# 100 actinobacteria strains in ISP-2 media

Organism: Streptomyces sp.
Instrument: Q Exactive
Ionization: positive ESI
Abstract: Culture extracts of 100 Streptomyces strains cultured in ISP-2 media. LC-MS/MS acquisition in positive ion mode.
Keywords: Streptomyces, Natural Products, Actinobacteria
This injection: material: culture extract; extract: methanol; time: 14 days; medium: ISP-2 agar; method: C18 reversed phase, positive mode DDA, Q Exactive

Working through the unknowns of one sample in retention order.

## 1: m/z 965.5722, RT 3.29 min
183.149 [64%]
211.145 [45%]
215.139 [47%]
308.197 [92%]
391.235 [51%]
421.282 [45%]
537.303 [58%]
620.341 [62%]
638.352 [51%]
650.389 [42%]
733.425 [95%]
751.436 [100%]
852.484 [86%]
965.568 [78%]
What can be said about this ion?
C45H77N10O13+; most likely C45H76N10O13 as [M+H]+. No structure assigned. Class: Polypeptides.
Peaks:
- 183.149 C10H19N2O+
- 211.145 C11H19N2O2+
- 215.139 C10H19N2O3+
- 308.197 C16H26N3O3+
- 965.568 C45H77N10O13+ precursor
Possible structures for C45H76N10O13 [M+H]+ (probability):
- CCC(C)C(N)C(=O)N1CCCC1C(=O)N1CCCC1C(=O)NC(CC(C)C)C(=O)NC(C(=O)NC(CCC(N)=O)C(=O)NC(C(=O)N1CCCC1C(=O)NC(C(=O)O)C(C)C)C(C)O)C(C)O 0.51
- other 0.49

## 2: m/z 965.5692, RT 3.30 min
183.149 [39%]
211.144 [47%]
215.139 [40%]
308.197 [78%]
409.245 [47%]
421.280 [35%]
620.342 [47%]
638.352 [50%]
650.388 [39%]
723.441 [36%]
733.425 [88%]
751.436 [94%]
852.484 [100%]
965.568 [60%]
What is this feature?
C45H77N10O13+; most likely C45H76N10O13 as [M+H]+. No structure assigned. Class: Polypeptides.
Peaks:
- 183.149 C10H19N2O+
- 211.144 C11H19N2O2+
- 215.139 C10H19N2O3+
- 308.197 C16H26N3O3+
- 965.568 C45H77N10O13+ precursor
Possible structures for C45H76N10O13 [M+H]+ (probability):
- CCC(C)C(N)C(=O)N1CCCC1C(=O)N1CCCC1C(=O)NC(CC(C)C)C(=O)NC(C(=O)NC(CCC(N)=O)C(=O)NC(C(=O)N1CCCC1C(=O)NC(C(=O)O)C(C)C)C(C)O)C(C)O 0.51
- other 0.49

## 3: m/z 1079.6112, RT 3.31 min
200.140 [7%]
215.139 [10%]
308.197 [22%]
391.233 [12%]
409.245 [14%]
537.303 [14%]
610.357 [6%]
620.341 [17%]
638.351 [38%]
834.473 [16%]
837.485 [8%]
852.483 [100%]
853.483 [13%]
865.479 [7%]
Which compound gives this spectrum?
Tentatively CCC(C)C(NC(=O)C(N)CC(N)=O)C(=O)N1CCCC1C(=O)N1CCCC1C(=O)NC(CC(C)C)C(=O)NC(C(=O)NC(CCC(N)=O)C(=O)NC(C(=O)N1CCCC1C(=O)NC(C(=O)O)C(C)C)C(C)O)C(C)O or a related isomer (C49H82N12O15, [M+H]+). Class: Polypeptides.
Peaks:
- 200.140 C9H18N3O2+
- 215.139 C10H19N2O3+
- 308.197 C16H26N3O3+
Possible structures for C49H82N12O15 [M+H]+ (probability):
- CCC(C)C(NC(=O)C(N)CC(N)=O)C(=O)N1CCCC1C(=O)N1CCCC1C(=O)NC(CC(C)C)C(=O)NC(C(=O)NC(CCC(N)=O)C(=O)NC(C(=O)N1CCCC1C(=O)NC(C(=O)O)C(C)C)C(C)O)C(C)O 0.23
- other 0.77

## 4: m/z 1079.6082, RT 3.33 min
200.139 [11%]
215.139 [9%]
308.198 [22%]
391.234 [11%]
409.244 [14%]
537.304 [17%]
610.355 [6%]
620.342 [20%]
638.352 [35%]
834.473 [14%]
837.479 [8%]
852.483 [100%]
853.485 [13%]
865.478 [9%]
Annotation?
Tentatively CCC(C)C(NC(=O)C(N)CC(N)=O)C(=O)N1CCCC1C(=O)N1CCCC1C(=O)NC(CC(C)C)C(=O)NC(C(=O)NC(CCC(N)=O)C(=O)NC(C(=O)N1CCCC1C(=O)NC(C(=O)O)C(C)C)C(C)O)C(C)O or a related isomer (C49H82N12O15, [M+H]+).
Peaks:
- 200.139 C9H18N3O2+
- 215.139 C10H19N2O3+
- 308.198 C16H26N3O3+
Possible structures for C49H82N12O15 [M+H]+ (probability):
- CCC(C)C(NC(=O)C(N)CC(N)=O)C(=O)N1CCCC1C(=O)N1CCCC1C(=O)NC(CC(C)C)C(=O)NC(C(=O)NC(CCC(N)=O)C(=O)NC(C(=O)N1CCCC1C(=O)NC(C(=O)O)C(C)C)C(C)O)C(C)O 0.23
- other 0.77

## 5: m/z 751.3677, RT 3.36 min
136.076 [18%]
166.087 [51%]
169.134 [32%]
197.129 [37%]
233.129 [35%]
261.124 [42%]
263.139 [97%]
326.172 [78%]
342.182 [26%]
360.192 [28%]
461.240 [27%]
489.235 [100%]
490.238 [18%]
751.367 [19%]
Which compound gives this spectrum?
Likely CC(C)C(NC(=O)C1CCCN1C(=O)C(N)Cc1ccc(O)cc1)C(=O)NC(CCC(=O)O)C(=O)N1CCCC1C(=O)NC(Cc1ccccc1)C(=O)O or a close isomer (C38H50N6O10, [M+H]+). Class: Carboxylic acids and derivatives.
Peaks:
- 136.076 C8H10NO+
- 166.087 C9H12NO2+
- 169.134 C9H17N2O+
- 197.129 C10H17N2O2+
- 233.129 C13H17N2O2+
- 261.124 C14H17N2O3+
- 263.139 C14H19N2O3+
- 326.172 C15H24N3O5+
- 342.182 C19H24N3O3+
- 360.192 C19H26N3O4+
- 489.235 C24H33N4O7+
- 751.367 C38H51N6O10+ precursor
Possible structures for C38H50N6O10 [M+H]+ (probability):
- CC(C)C(NC(=O)C1CCCN1C(=O)C(N)Cc1ccc(O)cc1)C(=O)NC(CCC(=O)O)C(=O)N1CCCC1C(=O)NC(Cc1ccccc1)C(=O)O 0.79
- other 0.21

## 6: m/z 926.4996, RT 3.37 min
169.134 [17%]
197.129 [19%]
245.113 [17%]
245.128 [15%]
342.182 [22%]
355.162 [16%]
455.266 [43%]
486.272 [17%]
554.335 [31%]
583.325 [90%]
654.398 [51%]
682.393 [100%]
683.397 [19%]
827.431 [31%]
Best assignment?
Tentatively CCC(C)C(NC(=O)C(Cc1ccccc1)NC(=O)C1CCCN1C(=O)C1CCCN1C(=O)C(N)C(C)C)C(=O)NC(CCC(N)=O)C(=O)N1CCCC1C(=O)NC(CCC(=O)O)C(=O)O or a related isomer (C45H67N9O12, [M+H]+).
Peaks:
- 169.134 C9H17N2O+
- 197.129 C10H17N2O2+
- 245.128 C14H17N2O2+
- 342.182 C19H24N3O3+
- 827.431 C40H59N8O11+

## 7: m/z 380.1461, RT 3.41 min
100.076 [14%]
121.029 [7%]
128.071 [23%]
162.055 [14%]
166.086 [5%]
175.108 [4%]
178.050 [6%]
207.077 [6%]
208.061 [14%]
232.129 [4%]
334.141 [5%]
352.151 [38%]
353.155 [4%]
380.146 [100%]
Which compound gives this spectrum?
C17H22N3O7+; most likely C17H21N3O7 as [M+H]+. No structure assigned.
Peaks:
- 100.076 C5H10NO+
- 121.029 C7H5O2+
- 128.071 C6H10NO2+
- 162.055 C9H8NO2+
- 166.086 C9H12NO2+
- 175.108 C7H15N2O3+
- 178.050 C9H8NO3+
- 207.077 C10H11N2O3+
- 208.061 C10H10NO4+
- 232.129 C9H18N3O4+
- 334.141 C16H20N3O5+
- 352.151 C16H22N3O6+
- 380.146 C17H22N3O7+ precursor
Possible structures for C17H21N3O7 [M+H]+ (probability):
- O=CN(O)CCCCC(NC(=O)C1COC(c2ccccc2O)=N1)C(=O)O (in silico) 0.10
- other 0.90

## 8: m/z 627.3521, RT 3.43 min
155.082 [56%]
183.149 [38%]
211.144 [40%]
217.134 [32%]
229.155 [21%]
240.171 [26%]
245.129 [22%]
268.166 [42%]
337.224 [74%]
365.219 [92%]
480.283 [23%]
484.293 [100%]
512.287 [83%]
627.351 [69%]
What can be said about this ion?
C32H47N6O7+; most likely C32H46N6O7 as [M+H]+. No structure assigned.
Peaks:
- 155.082 C7H11N2O2+
- 183.149 C10H19N2O+
- 211.144 C11H19N2O2+
- 217.134 C13H17N2O+
- 229.155 C11H21N2O3+
- 240.171 C12H22N3O2+
- 245.129 C14H17N2O2+
- 268.166 C13H22N3O3+
- 365.219 C18H29N4O4+
- 480.283 C23H38N5O6+
- 484.293 C26H38N5O4+
- 512.287 C27H38N5O5+
- 627.351 C32H47N6O7+ precursor
Possible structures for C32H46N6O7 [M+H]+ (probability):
- CCC(C)C(NC(=O)C1CCCN1C(=O)CNC(=O)C1CCCN1C(=O)C(N)Cc1ccccc1)C(=O)N1CCCC1C(=O)O (in silico) 0.07
- CC(C)CC(NC(=O)C1CCCN1C(=O)CNC(=O)C1CCCN1C(=O)C(N)Cc1ccccc1)C(=O)N1CCCC1C(=O)O (in silico) 0.05
- other 0.88

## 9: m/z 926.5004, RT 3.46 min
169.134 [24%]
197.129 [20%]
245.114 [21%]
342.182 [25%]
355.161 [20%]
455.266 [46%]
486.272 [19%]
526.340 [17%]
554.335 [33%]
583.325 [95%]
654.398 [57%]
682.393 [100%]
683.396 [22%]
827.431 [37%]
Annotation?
Tentatively CCC(C)C(NC(=O)C(Cc1ccccc1)NC(=O)C1CCCN1C(=O)C1CCCN1C(=O)C(N)C(C)C)C(=O)NC(CCC(N)=O)C(=O)N1CCCC1C(=O)NC(CCC(=O)O)C(=O)O or a related isomer (C45H67N9O12, [M+H]+).
Peaks:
- 169.134 C9H17N2O+
- 197.129 C10H17N2O2+
- 342.182 C19H24N3O3+
- 827.431 C40H59N8O11+

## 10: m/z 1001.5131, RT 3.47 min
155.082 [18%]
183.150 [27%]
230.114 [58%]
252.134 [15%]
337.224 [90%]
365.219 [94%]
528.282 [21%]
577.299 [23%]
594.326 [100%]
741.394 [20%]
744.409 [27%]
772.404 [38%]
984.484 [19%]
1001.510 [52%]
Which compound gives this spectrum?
Tentatively CCC(C)C(NC(=O)C1CCCN1C(=O)CNC(=O)C1CCCN1C(=O)C(Cc1ccccc1)NC(=O)C1CCCN1C(=O)C(N)Cc1ccc(O)cc1)C(=O)N1CCCC1C(=O)NC(CC(N)=O)C(=O)O or a related isomer (C50H68N10O12, [M+H]+). Class: Carboxylic acids and derivatives.
Peaks:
- 155.082 C7H11N2O2+
- 183.150 C10H19N2O+
- 252.134 C12H18N3O3+
- 984.484 C50H66N9O12+
- 1001.510 C50H69N10O12+ precursor
Possible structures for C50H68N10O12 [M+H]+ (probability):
- CCC(C)C(NC(=O)C1CCCN1C(=O)CNC(=O)C1CCCN1C(=O)C(Cc1ccccc1)NC(=O)C1CCCN1C(=O)C(N)Cc1ccc(O)cc1)C(=O)N1CCCC1C(=O)NC(CC(N)=O)C(=O)O 0.38
- other 0.62

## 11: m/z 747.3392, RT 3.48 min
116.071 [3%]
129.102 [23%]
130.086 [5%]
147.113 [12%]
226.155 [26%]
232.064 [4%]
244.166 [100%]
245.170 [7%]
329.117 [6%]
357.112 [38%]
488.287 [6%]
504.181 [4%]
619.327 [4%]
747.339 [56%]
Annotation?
By mass alone: 147.113 C6H15N2O2+, 129.102 C6H13N2O+.

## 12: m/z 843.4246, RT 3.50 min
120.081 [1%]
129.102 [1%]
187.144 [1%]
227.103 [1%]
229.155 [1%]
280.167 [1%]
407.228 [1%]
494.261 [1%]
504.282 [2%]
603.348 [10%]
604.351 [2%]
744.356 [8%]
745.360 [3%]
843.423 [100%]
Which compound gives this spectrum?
C38H60N8NaO12+; most likely C38H60N8O12 as [M+Na]+. No structure assigned. This ion alone may not settle the call.
Peaks:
- 120.081 C8H10N+
- 129.102 C6H13N2O+
- 187.144 C9H19N2O2+
- 843.423 C38H60N8NaO12+ precursor

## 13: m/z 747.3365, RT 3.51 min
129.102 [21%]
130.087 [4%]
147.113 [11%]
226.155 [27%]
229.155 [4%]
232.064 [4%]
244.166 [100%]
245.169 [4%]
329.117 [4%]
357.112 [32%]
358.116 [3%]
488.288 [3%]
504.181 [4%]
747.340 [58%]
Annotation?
By mass alone: 147.113 C6H15N2O2+, 129.102 C6H13N2O+.

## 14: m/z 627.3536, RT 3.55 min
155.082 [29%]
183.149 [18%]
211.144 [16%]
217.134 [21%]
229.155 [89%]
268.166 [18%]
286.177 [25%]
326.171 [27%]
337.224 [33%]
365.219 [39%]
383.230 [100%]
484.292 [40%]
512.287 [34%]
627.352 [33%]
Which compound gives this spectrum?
Tentatively Isoleucine, L-prolyl-phenylalanyl-prolylglycyl-prolyl-, CCC(C)C(NC(=O)C1CCCN1C(=O)CNC(=O)C1CCCN1C(=O)C(Cc1ccccc1)NC(=O)C1CCCN1)C(=O)O or a related isomer (C32H46N6O7, [M+H]+). This scan alone may not settle the call.
Peaks:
- 155.082 C7H11N2O2+
- 183.149 C10H19N2O+
- 211.144 C11H19N2O2+
- 217.134 C13H17N2O+
- 229.155 C11H21N2O3+
- 268.166 C13H22N3O3+
- 286.177 C13H24N3O4+
- 326.171 C15H24N3O5+
- 365.219 C18H29N4O4+
- 383.230 C18H31N4O5+
- 484.292 C26H38N5O4+
- 512.287 C27H38N5O5+
- 627.352 C32H47N6O7+ precursor
Possible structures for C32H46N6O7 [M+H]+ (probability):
- Isoleucine, L-prolyl-phenylalanyl-prolylglycyl-prolyl-, CCC(C)C(NC(=O)C1CCCN1C(=O)CNC(=O)C1CCCN1C(=O)C(Cc1ccccc1)NC(=O)C1CCCN1)C(=O)O 0.55
- other 0.45

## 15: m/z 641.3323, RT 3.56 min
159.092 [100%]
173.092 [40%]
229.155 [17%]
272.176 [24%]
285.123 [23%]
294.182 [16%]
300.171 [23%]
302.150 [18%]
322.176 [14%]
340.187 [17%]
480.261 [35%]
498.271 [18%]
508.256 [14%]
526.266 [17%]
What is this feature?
By mass alone: 159.092 C10H11N2+. Often a marker: 159.092 (tryptophan immonium); isomers are possible.
